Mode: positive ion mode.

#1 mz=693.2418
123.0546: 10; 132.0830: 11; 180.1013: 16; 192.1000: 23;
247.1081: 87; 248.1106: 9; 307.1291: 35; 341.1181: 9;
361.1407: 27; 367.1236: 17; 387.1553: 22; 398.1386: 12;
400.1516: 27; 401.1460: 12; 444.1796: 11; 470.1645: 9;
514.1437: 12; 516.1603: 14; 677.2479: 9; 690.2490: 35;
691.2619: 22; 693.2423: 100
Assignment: Ion formula probably C37H38N2NaO10+. Another ion of the same compound would help confirm this. It comes off at 294 s.
Annotated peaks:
123.0546 C6H7N2O+
192.1000 C9H15NNaO2+
367.1236 C27H15N2+
398.1386 C25H20NO4+
400.1516 C23H23NNaO4+
693.2423 precursor

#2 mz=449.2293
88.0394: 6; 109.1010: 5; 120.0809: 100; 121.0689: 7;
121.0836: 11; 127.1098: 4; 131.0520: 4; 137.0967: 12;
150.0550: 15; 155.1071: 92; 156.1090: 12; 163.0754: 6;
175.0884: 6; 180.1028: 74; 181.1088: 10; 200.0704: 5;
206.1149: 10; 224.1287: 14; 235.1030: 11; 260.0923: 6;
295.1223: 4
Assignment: Low-mass fragments fit 155.1071 C9H15O2+, 137.0967 C9H13O+, 88.0394 C3H6NO2+. It comes off at 346 s.

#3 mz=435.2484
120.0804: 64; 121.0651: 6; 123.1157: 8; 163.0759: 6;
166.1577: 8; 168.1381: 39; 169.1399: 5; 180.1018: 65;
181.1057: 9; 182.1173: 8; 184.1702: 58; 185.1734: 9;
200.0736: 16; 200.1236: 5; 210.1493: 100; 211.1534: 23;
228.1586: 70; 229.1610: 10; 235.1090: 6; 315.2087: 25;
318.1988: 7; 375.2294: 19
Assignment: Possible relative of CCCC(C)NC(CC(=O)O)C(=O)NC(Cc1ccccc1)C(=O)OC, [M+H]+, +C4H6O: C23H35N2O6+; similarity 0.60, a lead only. Low-mass fragments fit 168.1381 C10H18NO+, 121.0651 C8H9O+. It comes off at 348 s.

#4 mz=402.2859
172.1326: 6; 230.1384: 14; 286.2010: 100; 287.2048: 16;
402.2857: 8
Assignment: Tentatively butyl 3-[bis(3-butoxy-3-oxopropyl)amino]propanoate, CCCCOC(=O)CCN(CCC(=O)OCCCC)CCC(=O)OCCCC (C21H39NO6, [M+H]+). It comes off at 375 s.
Structure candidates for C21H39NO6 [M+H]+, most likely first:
butyl 3-[bis(3-butoxy-3-oxopropyl)amino]propanoate, CCCCOC(=O)CCN(CCC(=O)OCCCC)CCC(=O)OCCCC (54%)
CC(C)COC(=O)CCN(CCC(=O)OCC(C)C)CCC(=O)OCC(C)C (9%)
other (37%)
Annotated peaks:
172.1326 C9H18NO2+
230.1384 C11H20NO4+
286.2010 C15H28NO4+
402.2857 precursor

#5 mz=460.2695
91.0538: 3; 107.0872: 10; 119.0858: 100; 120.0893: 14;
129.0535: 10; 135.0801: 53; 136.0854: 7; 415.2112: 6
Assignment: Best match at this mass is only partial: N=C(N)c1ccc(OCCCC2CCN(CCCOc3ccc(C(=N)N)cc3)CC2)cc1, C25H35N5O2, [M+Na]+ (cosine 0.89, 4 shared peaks). Low-mass fragments fit 119.0858 C9H11+. It comes off at 377 s.

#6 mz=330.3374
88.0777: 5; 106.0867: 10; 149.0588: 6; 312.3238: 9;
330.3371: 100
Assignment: The ion is C20H44NO2+. It comes off at 426 s.

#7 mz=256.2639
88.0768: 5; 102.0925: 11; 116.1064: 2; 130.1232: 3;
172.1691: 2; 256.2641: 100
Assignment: The ion is C16H34NO+. A better scan would help confirm this. It comes off at 498 s.

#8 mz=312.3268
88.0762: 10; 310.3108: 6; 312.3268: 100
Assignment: Ion C20H42NO+, likely [M+H]+ of C20H41NO; structure open. It comes off at 563 s.
Structure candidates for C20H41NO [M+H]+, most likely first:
4-hexadecylmorpholine, CCCCCCCCCCCCCCCCN1CCOCC1 (34%)
other (66%)
Annotated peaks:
88.0762 C4H10NO+
312.3268 precursor

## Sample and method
Source given for the study: food metagenome
Acquired on: maXis
Preparation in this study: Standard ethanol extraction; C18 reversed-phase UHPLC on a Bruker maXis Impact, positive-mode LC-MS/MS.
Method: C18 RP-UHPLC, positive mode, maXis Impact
Material: zero calorie sweetener
Extract: ethanol
Project: GFOP - Food - Plate10 complex condiments
Keywords: Global FoodOmics, GFOP, food, complex, condiment, metabolome
Accession: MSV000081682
